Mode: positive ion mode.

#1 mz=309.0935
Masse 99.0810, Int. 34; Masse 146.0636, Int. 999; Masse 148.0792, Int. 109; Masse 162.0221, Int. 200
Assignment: Formula candidates: C11H21N2O4S2+ (91% of fragment height). Top candidate: [M+H]+ of C11H20N2O4S2. Assuming C11H21N2O4S2+: assigned ions: 162.0221 C5H8NO3S+, 148.0792 C6H14NOS+, 146.0636 C6H12NOS+. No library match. Observed at 10.4 min.

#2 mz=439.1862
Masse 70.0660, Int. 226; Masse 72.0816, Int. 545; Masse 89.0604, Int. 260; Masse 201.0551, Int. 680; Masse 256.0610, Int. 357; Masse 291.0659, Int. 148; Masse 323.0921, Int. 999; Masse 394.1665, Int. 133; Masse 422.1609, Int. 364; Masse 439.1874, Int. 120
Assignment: Likely formula C24H26N2O6 ([M+H]+, ion C24H27N2O6+). A better scan would help confirm this. Observed at 10.5 min.
Peaks: 439.1874 precursor | 422.1609 C24H24NO6+ | 394.1665 C23H24NO5+ | 323.0921 C19H15O5+ | 291.0659 C18H11O4+ | 256.0610 C14H10NO4+ | 201.0551 C12H9O3+ | 72.0816 C4H10N+ | 70.0660 C4H8N+

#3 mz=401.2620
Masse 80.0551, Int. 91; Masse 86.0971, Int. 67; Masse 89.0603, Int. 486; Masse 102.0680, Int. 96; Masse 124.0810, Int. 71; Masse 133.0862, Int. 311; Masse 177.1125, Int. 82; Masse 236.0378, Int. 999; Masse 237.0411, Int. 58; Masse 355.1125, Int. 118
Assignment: Fragments with one fitting formula: 89.0603 C4H9O2+, 86.0971 C5H12N+. Formula: undetermined. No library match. Observed at 10.3 min.

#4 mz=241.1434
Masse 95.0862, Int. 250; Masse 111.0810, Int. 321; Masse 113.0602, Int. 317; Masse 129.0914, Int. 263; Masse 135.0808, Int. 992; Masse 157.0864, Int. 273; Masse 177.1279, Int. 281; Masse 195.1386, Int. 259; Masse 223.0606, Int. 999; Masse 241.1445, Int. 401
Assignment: Likely formula C13H20O4 ([M+H]+, ion C13H21O4+). Observed at 11.0 min.
Peaks: 241.1445 precursor | 195.1386 C12H19O2+ | 177.1279 C12H17O+ | 157.0864 C8H13O3+ | 135.0808 C9H11O+ | 129.0914 C7H13O2+ | 113.0602 C6H9O2+ | 111.0810 C7H11O+ | 95.0862 C7H11+

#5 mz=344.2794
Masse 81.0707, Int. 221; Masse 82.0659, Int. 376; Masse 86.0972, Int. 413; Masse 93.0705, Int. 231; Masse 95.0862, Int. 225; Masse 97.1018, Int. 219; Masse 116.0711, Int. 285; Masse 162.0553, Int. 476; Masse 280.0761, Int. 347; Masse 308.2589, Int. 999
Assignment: Best ion formula, uncertain: C19H38NO4+. Observed at 10.2 min.
Peaks: 308.2589 C19H34NO2+ | 116.0711 C5H10NO2+ | 97.1018 C7H13+ | 95.0862 C7H11+ | 93.0705 C7H9+ | 86.0972 C5H12N+ | 82.0659 C5H8N+ | 81.0707 C6H9+

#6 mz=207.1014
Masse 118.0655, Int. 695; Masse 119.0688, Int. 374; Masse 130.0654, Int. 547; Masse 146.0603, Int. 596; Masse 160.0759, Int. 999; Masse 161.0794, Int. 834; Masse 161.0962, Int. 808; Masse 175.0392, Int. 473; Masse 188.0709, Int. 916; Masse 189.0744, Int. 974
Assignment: The ion is C12H15O3+. A better scan would help confirm this. Much of the strong signal is not assigned to this ion. Observed at 10.8 min.

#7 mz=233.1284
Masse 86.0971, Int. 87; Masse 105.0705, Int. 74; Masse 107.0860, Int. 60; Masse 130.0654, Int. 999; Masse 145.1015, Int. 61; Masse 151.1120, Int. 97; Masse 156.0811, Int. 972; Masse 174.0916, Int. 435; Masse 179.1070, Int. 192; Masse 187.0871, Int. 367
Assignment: Best ion formula, uncertain: C13H17N2O2+. The call may need more than this one scan. Observed at 10.5 min.
Peaks: 187.0871 C11H11N2O+ | 179.1070 C11H15O2+ | 174.0916 C11H12NO+ | 156.0811 C11H10N+ | 151.1120 C10H15O+ | 145.1015 C11H13+ | 130.0654 C9H8N+ | 107.0860 C8H11+ | 105.0705 C8H9+ | 86.0971 C5H12N+
Structure candidates for C13H16N2O2 [M+H]+, most likely first: N-acetyl-l-tryptophanol, CC(=O)NC(CO)Cc1c[nH]c2ccccc12, p=0.38 | something else, p=0.62

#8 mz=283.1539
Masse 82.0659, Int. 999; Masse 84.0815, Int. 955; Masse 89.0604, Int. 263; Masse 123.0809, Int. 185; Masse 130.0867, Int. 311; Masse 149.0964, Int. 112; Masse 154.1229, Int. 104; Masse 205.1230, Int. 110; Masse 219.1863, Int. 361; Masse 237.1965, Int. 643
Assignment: Fragments with one fitting formula: 89.0604 C4H9O2+, 84.0815 C5H10N+, 82.0659 C5H8N+. Formula: undetermined. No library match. Observed at 10.6 min.

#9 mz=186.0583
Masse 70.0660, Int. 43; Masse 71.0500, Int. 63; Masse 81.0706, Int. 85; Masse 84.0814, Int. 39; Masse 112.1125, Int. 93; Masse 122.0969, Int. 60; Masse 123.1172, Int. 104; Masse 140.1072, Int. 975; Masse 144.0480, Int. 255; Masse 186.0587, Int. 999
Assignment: Precursor loses C2H2O to 144.0480. Fragments with one fitting formula: 122.0969 C8H12N+, 81.0706 C6H9+, 71.0500 C4H7O+. Formula: undetermined. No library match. Observed at 10.5 min.

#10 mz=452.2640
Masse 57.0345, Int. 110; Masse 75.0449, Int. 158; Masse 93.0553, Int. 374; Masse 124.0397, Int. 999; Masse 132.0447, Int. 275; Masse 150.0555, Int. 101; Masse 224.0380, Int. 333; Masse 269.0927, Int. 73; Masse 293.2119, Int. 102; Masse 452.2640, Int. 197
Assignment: Fragments with one fitting formula: 93.0553 C3H9O3+, 75.0449 C3H7O2+, 57.0345 C3H5O+. Formula: undetermined. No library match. Observed at 10.7 min.

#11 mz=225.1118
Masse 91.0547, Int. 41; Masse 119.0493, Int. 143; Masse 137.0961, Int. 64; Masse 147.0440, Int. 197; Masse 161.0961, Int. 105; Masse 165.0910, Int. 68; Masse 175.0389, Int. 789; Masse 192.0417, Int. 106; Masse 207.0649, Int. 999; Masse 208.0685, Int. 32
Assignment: The ion is C12H17O4+. A better scan would help confirm this. Much of the strong signal is not assigned to this ion. Observed at 10.9 min.

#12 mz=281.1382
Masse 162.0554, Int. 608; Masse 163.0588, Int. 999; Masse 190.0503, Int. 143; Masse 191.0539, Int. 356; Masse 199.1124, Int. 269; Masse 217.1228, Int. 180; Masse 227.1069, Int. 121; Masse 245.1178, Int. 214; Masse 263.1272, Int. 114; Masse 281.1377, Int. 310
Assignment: Likely formula C15H20O5 ([M+H]+, ion C15H21O5+). Observed at 10.5 min.

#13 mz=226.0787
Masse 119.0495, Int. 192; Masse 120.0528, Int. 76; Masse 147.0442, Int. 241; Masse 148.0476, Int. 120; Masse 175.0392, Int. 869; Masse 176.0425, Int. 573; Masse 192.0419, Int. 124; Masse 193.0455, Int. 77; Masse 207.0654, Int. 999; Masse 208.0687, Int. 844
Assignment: Likely Sinapic acid, COc1cc(C=CC(=O)O)cc(OC)c1O (C11H12O5, [M+H]+). Likely class: Cinnamic acids and derivatives. What was isolated is the M+1 isotope of that ion. Observed at 10.7 min.

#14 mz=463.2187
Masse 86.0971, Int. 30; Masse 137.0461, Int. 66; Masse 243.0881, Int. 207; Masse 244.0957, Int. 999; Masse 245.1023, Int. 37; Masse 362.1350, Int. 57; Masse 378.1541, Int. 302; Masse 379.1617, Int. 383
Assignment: Formula candidates: C22H31N4O7+ (95% of fragment height). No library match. Observed at 10.7 min.

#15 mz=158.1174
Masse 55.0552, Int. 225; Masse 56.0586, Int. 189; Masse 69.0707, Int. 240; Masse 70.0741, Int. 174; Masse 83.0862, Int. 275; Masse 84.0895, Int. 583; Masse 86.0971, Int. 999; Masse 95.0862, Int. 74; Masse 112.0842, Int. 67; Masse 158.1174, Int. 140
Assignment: Best ion formula, uncertain: C8H16NO2+. This ion alone may not settle the call. Observed at 10.3 min.
Peaks: 158.1174 precursor | 95.0862 C7H11+ | 83.0862 C6H11+ | 69.0707 C5H9+ | 55.0552 C4H7+

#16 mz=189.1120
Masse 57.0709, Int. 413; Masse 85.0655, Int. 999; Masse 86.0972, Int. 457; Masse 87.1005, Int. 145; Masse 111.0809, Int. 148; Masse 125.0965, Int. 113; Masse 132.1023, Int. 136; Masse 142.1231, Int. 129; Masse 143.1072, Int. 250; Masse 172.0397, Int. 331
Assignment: Precursor loses CH2O2 to 143.1072, CH2O2 + H2O to 125.0965, C5H8O4 to 57.0709. Fragments with one fitting formula: 143.1072 C8H15O2+, 111.0809 C7H11O+, 86.0972 C5H12N+, 85.0655 C5H9O+, 57.0709 C4H9+. Formula: undetermined. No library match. Observed at 10.8 min.

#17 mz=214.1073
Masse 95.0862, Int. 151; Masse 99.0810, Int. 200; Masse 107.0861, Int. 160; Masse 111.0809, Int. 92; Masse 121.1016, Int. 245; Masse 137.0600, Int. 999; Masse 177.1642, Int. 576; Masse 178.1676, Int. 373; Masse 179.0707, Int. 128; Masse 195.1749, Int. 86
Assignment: Likely formula C10H12O4 ([M+NH4]+, ion C10H16NO4+). A better scan would help confirm this. Observed at 10.5 min.
Peaks: 179.0707 C10H11O3+ | 137.0600 C8H9O2+ | 121.1016 C9H13+ | 111.0809 C7H11O+ | 107.0861 C8H11+ | 99.0810 C6H11O+ | 95.0862 C7H11+

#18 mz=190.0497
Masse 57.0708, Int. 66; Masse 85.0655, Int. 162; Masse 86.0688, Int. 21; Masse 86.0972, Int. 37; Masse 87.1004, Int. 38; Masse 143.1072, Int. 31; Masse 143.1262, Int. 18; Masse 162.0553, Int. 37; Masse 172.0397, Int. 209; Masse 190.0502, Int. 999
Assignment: Likely formula C10H7NO3 ([M+H]+, ion C10H8NO3+). Observed at 10.8 min.

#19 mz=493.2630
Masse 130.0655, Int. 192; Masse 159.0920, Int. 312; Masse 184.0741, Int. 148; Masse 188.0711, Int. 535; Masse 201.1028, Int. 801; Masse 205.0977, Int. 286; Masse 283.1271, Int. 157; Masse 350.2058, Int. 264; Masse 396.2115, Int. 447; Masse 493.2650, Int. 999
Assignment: Best ion formula, uncertain: C22H38N4NaO7+. Observed at 10.9 min.
Peaks: 493.2650 precursor | 396.2115 C17H31N3NaO6+ | 350.2058 C16H29N3NaO4+ | 205.0977 C11H13N2O2+ | 201.1028 C12H13N2O+ | 188.0711 C11H10NO2+ | 184.0741 C10H11NNaO+ | 159.0920 C10H11N2+ | 130.0655 C9H8N+

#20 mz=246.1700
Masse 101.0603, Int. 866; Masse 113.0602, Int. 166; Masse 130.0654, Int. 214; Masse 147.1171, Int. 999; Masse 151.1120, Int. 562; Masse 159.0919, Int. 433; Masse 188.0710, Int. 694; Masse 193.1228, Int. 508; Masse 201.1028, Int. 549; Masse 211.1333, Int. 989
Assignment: Best ion formula, uncertain: C12H24NO4+. Observed at 10.9 min.
Peaks: 211.1333 C12H19O3+ | 193.1228 C12H17O2+ | 151.1120 C10H15O+ | 147.1171 C11H15+ | 113.0602 C6H9O2+ | 101.0603 C5H9O2+

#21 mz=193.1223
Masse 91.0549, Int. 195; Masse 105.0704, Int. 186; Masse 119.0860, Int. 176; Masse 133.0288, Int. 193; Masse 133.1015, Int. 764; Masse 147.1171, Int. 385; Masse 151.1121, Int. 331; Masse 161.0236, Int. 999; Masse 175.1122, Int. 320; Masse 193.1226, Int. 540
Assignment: The ion is C12H17O2+. Observed at 11.0 min.
Peaks: 193.1226 precursor | 175.1122 C12H15O+ | 151.1121 C10H15O+ | 147.1171 C11H15+ | 133.1015 C10H13+ | 119.0860 C9H11+ | 105.0704 C8H9+ | 91.0549 C7H7+
Structure candidates, most likely first: Jasmonic acid, CCC=CCC1C(=O)CCC1CC(=O)O as [M+H-H2O]+, p=0.49 | C=C(C)C1C=CC2(C)OC(=O)CC2C1 as [M+H]+, p=0.03 | something else, p=0.48

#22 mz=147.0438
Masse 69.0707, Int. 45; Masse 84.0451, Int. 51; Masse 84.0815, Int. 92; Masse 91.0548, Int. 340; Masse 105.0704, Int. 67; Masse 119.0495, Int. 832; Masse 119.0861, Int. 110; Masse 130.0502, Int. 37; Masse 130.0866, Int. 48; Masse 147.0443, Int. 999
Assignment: Precursor loses CO to 119.0495. Fragments with one fitting formula: 91.0548 C7H7+, 84.0815 C5H10N+, 84.0451 C4H6NO+, 69.0707 C5H9+. Formula: undetermined. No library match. Observed at 10.5 min.

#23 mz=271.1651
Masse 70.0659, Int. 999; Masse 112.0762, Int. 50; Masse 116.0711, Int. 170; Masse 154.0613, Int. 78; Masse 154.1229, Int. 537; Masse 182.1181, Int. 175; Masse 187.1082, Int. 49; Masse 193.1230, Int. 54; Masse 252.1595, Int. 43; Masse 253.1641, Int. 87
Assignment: Best ion formula, uncertain: C13H23N2O4+. Likely class: Carboxylic acids and derivatives. Observed at 10.4 min.
Peaks: 193.1230 C12H17O2+ | 187.1082 C8H15N2O3+ | 182.1181 C10H16NO2+ | 154.1229 C9H16NO+ | 116.0711 C5H10NO2+ | 112.0762 C6H10NO+ | 70.0659 C4H8N+

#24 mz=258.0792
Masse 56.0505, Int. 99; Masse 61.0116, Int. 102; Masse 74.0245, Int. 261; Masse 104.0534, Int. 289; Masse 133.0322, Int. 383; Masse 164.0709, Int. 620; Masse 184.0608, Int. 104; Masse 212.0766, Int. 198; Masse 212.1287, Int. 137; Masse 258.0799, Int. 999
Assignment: Formula candidates: C11H16NO4S+ (84% of fragment height). Top candidate: [M+H]+ of C11H15NO4S. Assuming C11H16NO4S+: assigned ions: 184.0608 C8H10NO4+, 164.0709 C9H10NO2+, 133.0322 C5H9O2S+, 104.0534 C4H10NS+, 74.0245 C2H4NO2+, 61.0116 C2H5S+, 56.0505 C3H6N+. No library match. Observed at 10.5 min.

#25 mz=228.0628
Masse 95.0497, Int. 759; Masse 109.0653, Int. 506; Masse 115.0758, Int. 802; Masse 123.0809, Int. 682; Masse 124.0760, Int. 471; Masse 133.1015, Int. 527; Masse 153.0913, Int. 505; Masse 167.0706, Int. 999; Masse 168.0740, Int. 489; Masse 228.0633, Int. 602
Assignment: Best ion formula, uncertain: C11H11NNaO3+. This ion alone may not settle the call. Observed at 10.9 min.

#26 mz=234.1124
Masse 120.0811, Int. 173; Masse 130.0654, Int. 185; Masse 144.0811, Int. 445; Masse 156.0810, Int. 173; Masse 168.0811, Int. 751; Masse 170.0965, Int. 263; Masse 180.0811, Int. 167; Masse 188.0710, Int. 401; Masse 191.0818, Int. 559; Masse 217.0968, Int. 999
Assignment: Likely formula C13H15NO3 ([M+H]+, ion C13H16NO3+). Observed at 10.5 min.
Peaks: 188.0710 C11H10NO2+ | 180.0811 C13H10N+ | 170.0965 C12H12N+ | 168.0811 C12H10N+ | 156.0810 C11H10N+ | 144.0811 C10H10N+ | 130.0654 C9H8N+ | 120.0811 C8H10N+

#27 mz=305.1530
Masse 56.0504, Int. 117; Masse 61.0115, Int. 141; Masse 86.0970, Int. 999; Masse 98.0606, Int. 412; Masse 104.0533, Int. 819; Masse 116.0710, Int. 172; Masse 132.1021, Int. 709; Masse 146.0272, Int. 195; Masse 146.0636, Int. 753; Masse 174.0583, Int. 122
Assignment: Tentatively N-acetyl-methionyl-leucine, CSCCC(NC(C)=O)C(=O)NC(CC(C)C)C(=O)O or a related isomer (C13H24N2O4S, [M+H]+). Likely class: Carboxylic acids and derivatives. Observed at 11.0 min.
Peaks: 174.0583 C7H12NO2S+ | 146.0636 C6H12NOS+ | 146.0272 C5H8NO2S+ | 132.1021 C6H14NO2+ | 116.0710 C5H10NO2+ | 104.0533 C4H10NS+ | 98.0606 C5H8NO+ | 86.0970 C5H12N+ | 61.0115 C2H5S+ | 56.0504 C3H6N+
Structure candidates for C13H24N2O4S [M+H]+, most likely first: N-acetyl-methionyl-leucine, CSCCC(NC(C)=O)C(=O)NC(CC(C)C)C(=O)O, p=0.34 | N-acetyl-methionyl-isoleucine, CCC(C)C(NC(=O)C(CCSC)NC(C)=O)C(=O)O, p=0.10 | something else, p=0.56

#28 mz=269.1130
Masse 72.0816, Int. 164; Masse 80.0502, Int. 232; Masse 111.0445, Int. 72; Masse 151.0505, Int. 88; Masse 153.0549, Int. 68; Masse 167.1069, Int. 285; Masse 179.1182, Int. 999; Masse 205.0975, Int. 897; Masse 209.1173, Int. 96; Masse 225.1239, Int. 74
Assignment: Likely formula C12H16N2O5 ([M+H]+, ion C12H17N2O5+). Observed at 10.6 min.
Peaks: 225.1239 C11H17N2O3+ | 205.0975 C11H13N2O2+ | 179.1182 C10H15N2O+ | 167.1069 C10H15O2+ | 153.0549 C8H9O3+ | 151.0505 C7H7N2O2+ | 111.0445 C6H7O2+ | 80.0502 C5H6N+ | 72.0816 C4H10N+
Structure candidates for C12H16N2O5 [M+H]+, most likely first: CC(C)C(NC(=O)Cn1cccc1C(=O)O)C(=O)O (in silico), p=0.22 | something else, p=0.78

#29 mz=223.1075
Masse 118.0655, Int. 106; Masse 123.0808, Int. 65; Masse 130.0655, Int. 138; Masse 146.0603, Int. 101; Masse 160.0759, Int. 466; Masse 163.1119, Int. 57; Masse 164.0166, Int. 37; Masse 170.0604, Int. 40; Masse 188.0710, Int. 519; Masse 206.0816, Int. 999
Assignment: [M+NH4]+ of C11H11NO3; best candidate, uncertain: Indolelactic acid, O=C(O)C(O)Cc1c[nH]c2ccccc12. Observed at 10.9 min.
Peaks: 206.0816 C11H12NO3+ | 188.0710 C11H10NO2+ | 170.0604 C11H8NO+ | 160.0759 C10H10NO+ | 146.0603 C9H8NO+ | 130.0655 C9H8N+ | 123.0808 C8H11O+ | 118.0655 C8H8N+
Structure candidates for C11H11NO3 [M+NH4]+, most likely first: Indolelactic acid, O=C(O)C(O)Cc1c[nH]c2ccccc12, p=0.65 | 2-hydroxy-3-(1H-indol-6-yl)propanoic acid, O=C(O)C(O)Cc1ccc2cc[nH]c2c1, p=0.04 | 2-hydroxy-3-(1H-indol-5-yl)propanoic acid, O=C(O)C(O)Cc1ccc2[nH]ccc2c1, p=0.03 | something else, p=0.28

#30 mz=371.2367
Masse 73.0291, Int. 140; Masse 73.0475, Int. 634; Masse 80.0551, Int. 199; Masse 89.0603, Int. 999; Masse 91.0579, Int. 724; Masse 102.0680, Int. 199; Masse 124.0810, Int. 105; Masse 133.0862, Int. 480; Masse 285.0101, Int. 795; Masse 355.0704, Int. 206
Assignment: Fragments with one fitting formula: 89.0603 C4H9O2+, 73.0291 C3H5O2+. Formula: undetermined. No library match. Observed at 10.3 min.

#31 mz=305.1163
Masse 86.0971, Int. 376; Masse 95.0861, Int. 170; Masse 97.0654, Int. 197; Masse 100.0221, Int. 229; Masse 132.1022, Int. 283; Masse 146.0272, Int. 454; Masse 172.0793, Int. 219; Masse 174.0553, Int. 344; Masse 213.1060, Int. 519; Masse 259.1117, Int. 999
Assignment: Precursor loses CH2O2 to 259.1117. Formula candidates: C12H21N2O5S+ (100% of fragment height). Top candidate: [M+H]+ of C12H20N2O5S. Assuming C12H21N2O5S+: assigned ions: 259.1117 C11H19N2O3S+, 213.1060 C10H17N2OS+, 174.0553 C10H8NO2+, 172.0793 C8H14NOS+, 146.0272 C5H8NO2S+, 132.1022 C6H14NO2+, 100.0221 C4H6NS+, 97.0654 C6H9O+, 95.0861 C7H11+, 86.0971 C5H12N+. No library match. Observed at 10.7 min.

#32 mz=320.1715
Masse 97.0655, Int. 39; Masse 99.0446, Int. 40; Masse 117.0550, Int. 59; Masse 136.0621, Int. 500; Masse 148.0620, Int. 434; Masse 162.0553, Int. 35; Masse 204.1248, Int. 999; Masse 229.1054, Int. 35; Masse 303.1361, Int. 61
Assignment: Likely formula C15H21N5O3 ([M+H]+, ion C15H22N5O3+). Observed at 10.5 min.
Peaks: 204.1248 C10H14N5+ | 148.0620 C6H6N5+ | 136.0621 C5H6N5+ | 117.0550 C5H9O3+
Structure candidates for C15H21N5O3 [M+H]+, most likely first: CC(C)=CCNc1ncnc2c1ncn2C1CC(O)C(CO)O1, p=0.30 | 5  -Deoxy-deoxyzeatin riboside, CC(C)=CCNc1ncnc2c1ncn2C1OC(C)C(O)C1O, p=0.04 | something else, p=0.66

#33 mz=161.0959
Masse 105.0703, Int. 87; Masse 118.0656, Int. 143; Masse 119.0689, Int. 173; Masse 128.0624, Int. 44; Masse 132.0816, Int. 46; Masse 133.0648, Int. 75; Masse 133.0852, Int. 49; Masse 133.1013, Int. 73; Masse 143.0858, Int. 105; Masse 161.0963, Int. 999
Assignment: Best ion formula, uncertain: C11H13O+. Observed at 10.9 min.

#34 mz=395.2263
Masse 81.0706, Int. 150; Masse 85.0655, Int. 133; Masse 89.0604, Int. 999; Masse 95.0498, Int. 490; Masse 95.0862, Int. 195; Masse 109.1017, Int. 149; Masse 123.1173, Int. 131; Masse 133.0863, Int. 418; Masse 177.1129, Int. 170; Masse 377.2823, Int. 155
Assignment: Likely formula C17H32N4O5 ([M+Na]+, ion C17H32N4NaO5+). This ion alone may not settle the call. Observed at 10.3 min.
Peaks: 123.1173 C9H15+ | 109.1017 C8H13+ | 95.0862 C7H11+ | 95.0498 C6H7O+ | 85.0655 C5H9O+ | 81.0706 C6H9+

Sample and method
Sample origin: Mus musculus
MS platform: Q-Exactive
Study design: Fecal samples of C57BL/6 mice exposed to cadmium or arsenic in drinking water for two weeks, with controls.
This injection: material: feces; medium: drinking water; strain: C57BL/6; time: 2 weeks exposure; method: nanoLC Q-Exactive positive DDA
Project: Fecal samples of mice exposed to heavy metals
